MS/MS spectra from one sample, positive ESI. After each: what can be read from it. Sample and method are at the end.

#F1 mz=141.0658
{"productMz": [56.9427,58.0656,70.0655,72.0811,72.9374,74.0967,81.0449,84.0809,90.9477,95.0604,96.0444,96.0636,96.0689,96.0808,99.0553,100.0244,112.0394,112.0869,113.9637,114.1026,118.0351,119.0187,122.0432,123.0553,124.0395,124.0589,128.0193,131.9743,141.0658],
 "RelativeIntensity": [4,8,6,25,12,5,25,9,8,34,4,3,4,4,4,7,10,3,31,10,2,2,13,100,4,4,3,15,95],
 "assignment": ["","C3H8N+ (C3HNO2 lost)","C4H8N+ (C2HNO2 lost)","","","","C4H5N2+ (C2H4O2 lost)","","","C5H7N2+ (CH2O2 lost)","C5H6NO+ (CH3NO lost)","","","","","","C5H6NO2+ (CH3N lost)","","","","","","","C6H7N2O+ (H2O lost)","","","","","precursor"]}
Assignment: Ion C6H9N2O2+, likely [M+H]+ of C6H8N2O2; structure open. Confidence 0.77. RT = 20 s

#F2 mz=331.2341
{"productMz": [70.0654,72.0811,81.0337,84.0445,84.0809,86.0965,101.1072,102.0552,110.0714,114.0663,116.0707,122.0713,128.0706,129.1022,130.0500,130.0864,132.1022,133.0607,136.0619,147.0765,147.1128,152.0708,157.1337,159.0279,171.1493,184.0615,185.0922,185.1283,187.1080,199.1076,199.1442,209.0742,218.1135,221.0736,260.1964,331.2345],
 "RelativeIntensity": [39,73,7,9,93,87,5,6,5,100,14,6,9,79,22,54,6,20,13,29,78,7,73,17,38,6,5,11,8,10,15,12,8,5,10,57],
 "assignment": ["C4H8N+","C4H10N+","C5H5O+","C4H6NO+","C5H10N+","C5H12N+","C5H13N2+","C4H8NO2+","C5H8N3+","C4H8N3O+","","C6H8N3+","C6H10NO2+","C6H13N2O+","C5H8NO3+","C6H12NO2+","C6H14NO2+","C4H9N2O3+","","C5H11N2O3+","C6H15N2O2+","C8H10NO2+","C8H17N2O+","C4H5N3O4+•","C9H19N2O+","","C8H13N2O3+","C9H17N2O2+","C8H15N2O3+","C9H15N2O3+","C10H19N2O2+","","C8H16N3O4+","","C12H26N3O3+ (C3H5NO lost)","precursor"]}
Assignment: Tentatively alanylisoleucyllysine, CCC(C)C(NC(=O)C(C)N)C(=O)NC(CCCCN)C(=O)O or a related isomer (C15H30N4O4, [M+H]+). Confidence 0.51. RT = 20 s.
Candidates for C15H30N4O4 [M+H]+, with the chance of each: 0.08 alanylisoleucyllysine, CCC(C)C(NC(=O)C(C)N)C(=O)NC(CCCCN)C(=O)O | 0.06 alanylleucyllysine, CC(C)CC(NC(=O)C(C)N)C(=O)NC(CCCCN)C(=O)O | 0.86 none of these

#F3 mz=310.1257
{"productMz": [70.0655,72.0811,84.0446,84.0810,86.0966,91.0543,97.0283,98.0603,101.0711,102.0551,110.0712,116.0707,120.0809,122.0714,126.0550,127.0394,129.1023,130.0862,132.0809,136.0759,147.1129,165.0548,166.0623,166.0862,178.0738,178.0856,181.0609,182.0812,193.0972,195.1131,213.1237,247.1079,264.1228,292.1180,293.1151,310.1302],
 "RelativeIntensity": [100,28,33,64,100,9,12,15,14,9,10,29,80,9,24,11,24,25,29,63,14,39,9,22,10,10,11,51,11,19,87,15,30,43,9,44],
 "assignment": ["C4H8N+","C4H10N+","C4H6NO+","C5H10N+","C5H12N+","C7H7+","C5H5O2+","C5H8NO+","","C4H8NO2+","","C5H10NO2+","C8H10N+","","C6H8NO2+","C6H7O3+","","C6H12NO2+","C9H10N+","C8H10NO+","","C9H9O3+","","C9H12NO2+","","C10H12NO2+","","C9H12NO3+","","","","","C14H18NO4+ (CH2O2 lost)","C15H18NO5+ (H2O lost)","","precursor"]}
Assignment: Best ion formula, uncertain: C15H20NO6+. Confidence 0.78. RT = 30 s

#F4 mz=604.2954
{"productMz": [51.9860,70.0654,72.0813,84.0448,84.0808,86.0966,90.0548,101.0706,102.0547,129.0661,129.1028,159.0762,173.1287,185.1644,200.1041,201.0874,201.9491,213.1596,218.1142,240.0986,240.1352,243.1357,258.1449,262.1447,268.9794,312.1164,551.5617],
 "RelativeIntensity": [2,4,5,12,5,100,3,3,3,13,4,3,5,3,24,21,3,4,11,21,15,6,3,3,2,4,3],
 "assignment": ["","","C4H10N+","C4H6NO+","C5H10N+","C5H12N+","","","","C5H9N2O2+","","","C8H17N2O2+","","","","","C11H21N2O2+","","","C11H18N3O3+","C12H15N6+","","","","",""]}
Assignment: Best ion formula, uncertain: C24H42N7O11+. Another ion of the same compound would help confirm this. Confidence 0.51. RT = 39 s

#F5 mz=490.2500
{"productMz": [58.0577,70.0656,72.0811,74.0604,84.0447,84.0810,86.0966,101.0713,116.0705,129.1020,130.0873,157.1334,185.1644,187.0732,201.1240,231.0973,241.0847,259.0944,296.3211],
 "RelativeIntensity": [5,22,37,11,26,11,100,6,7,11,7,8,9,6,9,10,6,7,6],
 "assignment": ["","C4H8N+","C4H10N+","C3H8NO+","C4H6NO+","C5H10N+","C5H12N+","C4H9N2O+","C5H10NO2+","C6H13N2O+","C6H12NO2+","C8H17N2O+","C10H21N2O+","","C9H17N2O3+","C9H15N2O5+","","",""]}
Assignment: Best ion formula, uncertain: C20H36N5O9+. Confidence 0.53. RT = 41 s

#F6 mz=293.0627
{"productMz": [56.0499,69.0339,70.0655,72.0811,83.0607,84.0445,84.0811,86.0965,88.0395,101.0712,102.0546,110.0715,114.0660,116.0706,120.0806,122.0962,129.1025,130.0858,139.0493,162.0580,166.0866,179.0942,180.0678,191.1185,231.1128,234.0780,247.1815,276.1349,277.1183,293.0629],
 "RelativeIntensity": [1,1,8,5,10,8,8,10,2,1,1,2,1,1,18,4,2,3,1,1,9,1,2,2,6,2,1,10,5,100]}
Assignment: By mass alone: 116.0706 C5H10NO2+, 114.0660 C4H8N3O+, 102.0546 C4H8NO2+, 101.0712 C4H9N2O+, 88.0395 C3H6NO2+, 86.0965 C5H12N+, 84.0811 C5H10N+, 84.0445 C4H6NO+, 83.0607 C4H7N2+, 72.0811 C4H10N+, 70.0655 C4H8N+, 56.0499 C3H6N+. Often a marker: 86.0965 (leucine or isoleucine immonium), 84.0811 (lysine or pipecolate immonium), 84.0445 (glutamate or glutamine fragment); isomers are possible. Formula: undetermined. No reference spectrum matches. RT = 48 s

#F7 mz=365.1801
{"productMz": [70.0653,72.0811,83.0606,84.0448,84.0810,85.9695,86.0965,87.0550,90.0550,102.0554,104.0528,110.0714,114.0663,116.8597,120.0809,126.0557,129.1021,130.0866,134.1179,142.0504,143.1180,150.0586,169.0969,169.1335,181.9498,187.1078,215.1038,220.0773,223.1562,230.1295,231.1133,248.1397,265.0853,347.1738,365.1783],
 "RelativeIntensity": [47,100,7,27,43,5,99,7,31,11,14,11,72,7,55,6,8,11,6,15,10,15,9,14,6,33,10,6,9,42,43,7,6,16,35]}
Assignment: By mass alone: 142.0504 C6H8NO3+, 134.1179 C6H16NO2+, 130.0866 C6H12NO2+, 126.0557 C6H8NO2+, 120.0809 C8H10N+, 102.0554 C4H8NO2+, 90.0550 C3H8NO2+, 87.0550 C3H7N2O+, 86.0965 C5H12N+, 84.0810 C5H10N+, 84.0448 C4H6NO+, 83.0606 C4H7N2+, 72.0811 C4H10N+, 70.0653 C4H8N+. Often a marker: 120.0809 (phenylalanine immonium), 86.0965 (leucine or isoleucine immonium), 84.0810 (lysine or pipecolate immonium); isomers are possible. Formula: undetermined. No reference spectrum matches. RT = 56 s

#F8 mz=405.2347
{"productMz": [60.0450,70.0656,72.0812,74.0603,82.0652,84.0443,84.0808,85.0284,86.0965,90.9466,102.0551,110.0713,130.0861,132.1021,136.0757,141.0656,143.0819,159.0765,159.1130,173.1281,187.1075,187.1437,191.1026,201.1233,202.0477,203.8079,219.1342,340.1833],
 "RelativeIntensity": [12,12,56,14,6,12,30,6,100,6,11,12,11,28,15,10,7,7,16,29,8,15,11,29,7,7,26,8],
 "assignment": ["C2H6NO+","C4H8N+","C4H10N+","C3H8NO+","C5H8N+","C4H6NO+","C5H10N+","C4H5O2+","C5H12N+","","C4H8NO2+","C5H8N3+","C6H12NO2+","C6H14NO2+","C8H10NO+","C6H9N2O2+","C6H11N2O2+","C6H11N2O3+","C7H15N2O2+","C8H17N2O2+","C8H15N2O3+","C9H19N2O2+","C7H15N2O4+","C9H17N2O3+","","","C9H19N2O4+",""]}
Assignment: Best ion formula, uncertain: C17H33N4O7+. Confidence 0.67. RT = 58 s.
Candidates for C17H32N4O7 [M+H]+, with the chance of each: 0.05 CCC(C)C(NC(=O)C(CO)NC(=O)C(CO)NC(=O)C(N)C(C)C)C(=O)O (in silico) | 0.04 CCC(C)C(NC(=O)C(CO)NC(=O)C(NC(=O)C(N)CO)C(C)C)C(=O)O (in silico) | 0.03 CC(C)CC(NC(=O)C(NC(=O)C(N)CO)C(C)C)C(=O)NC(CO)C(=O)O | 0.88 none of these

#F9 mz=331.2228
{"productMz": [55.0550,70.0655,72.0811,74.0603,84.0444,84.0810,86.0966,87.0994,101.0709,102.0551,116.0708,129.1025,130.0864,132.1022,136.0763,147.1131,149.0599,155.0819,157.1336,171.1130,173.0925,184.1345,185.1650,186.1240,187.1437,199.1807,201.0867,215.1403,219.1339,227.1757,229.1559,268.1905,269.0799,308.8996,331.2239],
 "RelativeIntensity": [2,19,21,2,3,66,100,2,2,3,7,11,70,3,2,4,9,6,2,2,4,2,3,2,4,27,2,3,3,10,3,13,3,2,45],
 "assignment": ["","C4H8N+","C4H10N+","","","C5H10N+","C5H12N+","","","","C5H10NO2+","C6H13N2O+","C6H12NO2+","","","","C9H9O2+","C7H11N2O2+","","","","","","","","C11H23N2O+","","","","C12H23N2O2+","","C15H26NO3+ (CH5NO2 lost)","","","precursor"]}
Assignment: Best ion formula, uncertain: C16H31N2O5+. A better scan would help confirm this. Confidence 0.73. RT = 73 s

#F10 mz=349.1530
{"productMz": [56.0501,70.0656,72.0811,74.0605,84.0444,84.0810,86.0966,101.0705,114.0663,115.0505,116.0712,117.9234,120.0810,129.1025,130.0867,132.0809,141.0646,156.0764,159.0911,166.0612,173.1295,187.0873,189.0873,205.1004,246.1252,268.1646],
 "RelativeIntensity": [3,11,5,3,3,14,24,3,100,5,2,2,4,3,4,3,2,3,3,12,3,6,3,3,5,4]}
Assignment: By mass alone: 86.0966 C5H12N+, 84.0810 C5H10N+, 70.0656 C4H8N+. Often a marker: 86.0966 (leucine or isoleucine immonium); isomers are possible. Formula: undetermined. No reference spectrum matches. RT = 74 s

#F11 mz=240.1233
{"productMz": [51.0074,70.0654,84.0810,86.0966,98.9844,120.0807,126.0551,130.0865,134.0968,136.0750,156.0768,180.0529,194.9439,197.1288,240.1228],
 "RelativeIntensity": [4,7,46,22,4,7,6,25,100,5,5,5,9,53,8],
 "assignment": ["","C4H8N+","C5H10N+","C5H12N+","","C8H10N+","C6H8NO2+","C6H12NO2+","C9H12N+","C8H10NO+","","","","","precursor"]}
Assignment: Best ion formula, uncertain: C12H18NO4+. A better scan would help confirm this. Confidence 0.89. RT = 79 s

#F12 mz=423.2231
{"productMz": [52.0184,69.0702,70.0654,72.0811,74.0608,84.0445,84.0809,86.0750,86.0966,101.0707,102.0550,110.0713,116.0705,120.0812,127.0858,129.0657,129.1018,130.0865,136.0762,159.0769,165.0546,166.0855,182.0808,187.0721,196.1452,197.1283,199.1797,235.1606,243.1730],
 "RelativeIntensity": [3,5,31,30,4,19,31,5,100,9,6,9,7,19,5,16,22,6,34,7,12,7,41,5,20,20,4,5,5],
 "assignment": ["","C5H9+","C4H8N+","C4H10N+","C3H8NO+","C4H6NO+","C5H10N+","","C5H12N+","C4H9N2O+","C4H8NO2+","C5H8N3+","C5H10NO2+","C8H10N+","C6H11N2O+","C5H9N2O2+","C6H13N2O+","C6H12NO2+","C8H10NO+","C6H11N2O3+","C9H9O3+","C9H12NO2+","C9H12NO3+","C7H11N2O4+","C10H18N3O+","C10H17N2O2+","C11H23N2O+","",""]}
Assignment: Tentatively Gln-Leu-Tyr, CC(C)CC(NC(=O)C(N)CCC(N)=O)C(=O)NC(Cc1ccc(O)cc1)C(=O)O or a related isomer (C20H30N4O6, [M+H]+). Likely class: Polypeptides. Confidence 0.52. RT = 116 s

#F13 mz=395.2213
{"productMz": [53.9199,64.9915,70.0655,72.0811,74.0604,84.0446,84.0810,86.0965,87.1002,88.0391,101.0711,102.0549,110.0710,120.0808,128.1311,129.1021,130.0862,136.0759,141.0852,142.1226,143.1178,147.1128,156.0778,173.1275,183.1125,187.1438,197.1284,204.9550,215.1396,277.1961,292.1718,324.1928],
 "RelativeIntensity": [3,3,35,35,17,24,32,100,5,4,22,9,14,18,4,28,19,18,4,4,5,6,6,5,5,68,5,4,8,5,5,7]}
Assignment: By mass alone: 147.1128 C6H15N2O2+, 120.0808 C8H10N+, 110.0710 C5H8N3+, 102.0549 C4H8NO2+, 101.0711 C4H9N2O+, 86.0965 C5H12N+, 84.0810 C5H10N+, 84.0446 C4H6NO+, 74.0604 C3H8NO+, 72.0811 C4H10N+, 70.0655 C4H8N+. Often a marker: 120.0808 (phenylalanine immonium), 86.0965 (leucine or isoleucine immonium), 84.0810 (lysine or pipecolate immonium); isomers are possible. Formula candidates: C17H35N2O6S+ (93% of fragment height). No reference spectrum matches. RT = 118 s

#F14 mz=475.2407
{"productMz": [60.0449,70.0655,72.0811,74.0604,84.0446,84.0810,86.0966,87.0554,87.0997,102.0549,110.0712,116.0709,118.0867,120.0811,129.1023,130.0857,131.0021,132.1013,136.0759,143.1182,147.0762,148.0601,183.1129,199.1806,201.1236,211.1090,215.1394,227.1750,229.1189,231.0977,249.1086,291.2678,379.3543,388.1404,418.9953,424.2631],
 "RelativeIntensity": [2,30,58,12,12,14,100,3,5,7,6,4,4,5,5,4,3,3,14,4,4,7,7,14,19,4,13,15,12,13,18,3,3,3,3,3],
 "assignment": ["","C4H8N+","C4H10N+","C3H8NO+","C4H6NO+","C5H10N+","C5H12N+","","","C4H8NO2+","C5H8N3+","","","C8H10N+","C6H13N2O+","C6H12NO2+","","","C8H10NO+","","","C5H10NO4+","C9H15N2O2+","C11H23N2O+","C9H17N2O3+","","C10H19N2O3+","C12H23N2O2+","C10H17N2O4+","C9H15N2O5+","C9H17N2O6+","","","","",""]}
Assignment: Ion C20H35N4O9+, likely [M+H]+ of C20H34N4O9; structure open. Confidence 0.89. RT = 118 s

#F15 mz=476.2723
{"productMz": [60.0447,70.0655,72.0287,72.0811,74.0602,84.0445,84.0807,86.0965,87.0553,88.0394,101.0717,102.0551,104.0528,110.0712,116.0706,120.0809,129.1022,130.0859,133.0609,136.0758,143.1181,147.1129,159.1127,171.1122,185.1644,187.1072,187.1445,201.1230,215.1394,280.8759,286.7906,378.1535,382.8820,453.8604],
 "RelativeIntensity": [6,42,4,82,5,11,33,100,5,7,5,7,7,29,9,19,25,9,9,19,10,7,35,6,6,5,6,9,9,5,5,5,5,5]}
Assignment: By mass alone: 147.1129 C6H15N2O2+, 143.1181 C7H15N2O+, 120.0809 C8H10N+, 116.0706 C5H10NO2+, 102.0551 C4H8NO2+, 101.0717 C4H9N2O+, 88.0394 C3H6NO2+, 87.0553 C3H7N2O+, 86.0965 C5H12N+, 84.0807 C5H10N+, 84.0445 C4H6NO+, 74.0602 C3H8NO+, 72.0811 C4H10N+, 70.0655 C4H8N+, 60.0447 C2H6NO+. Often a marker: 120.0809 (phenylalanine immonium), 86.0965 (leucine or isoleucine immonium), 84.0807 (lysine or pipecolate immonium); isomers are possible. Formula: undetermined. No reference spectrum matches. RT = 124 s

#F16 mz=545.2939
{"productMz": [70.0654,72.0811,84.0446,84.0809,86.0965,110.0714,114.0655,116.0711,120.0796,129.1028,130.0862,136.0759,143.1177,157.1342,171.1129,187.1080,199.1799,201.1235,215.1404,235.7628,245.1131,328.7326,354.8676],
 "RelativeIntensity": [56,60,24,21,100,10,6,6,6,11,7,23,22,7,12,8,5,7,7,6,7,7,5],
 "assignment": ["C4H8N+","C4H10N+","C4H6NO+","C5H10N+","C5H12N+","C5H8N3+","C4H8N3O+","C5H10NO2+","","C6H13N2O+","C6H12NO2+","C8H10NO+","C7H15N2O+","C8H17N2O+","C8H15N2O2+","C8H15N2O3+","C11H23N2O+","C9H17N2O3+","C10H19N2O3+","","C10H17N2O5+","",""]}
Assignment: Best ion formula, uncertain: C23H41N6O9+. A better scan would help confirm this. Confidence 0.52. RT = 126 s
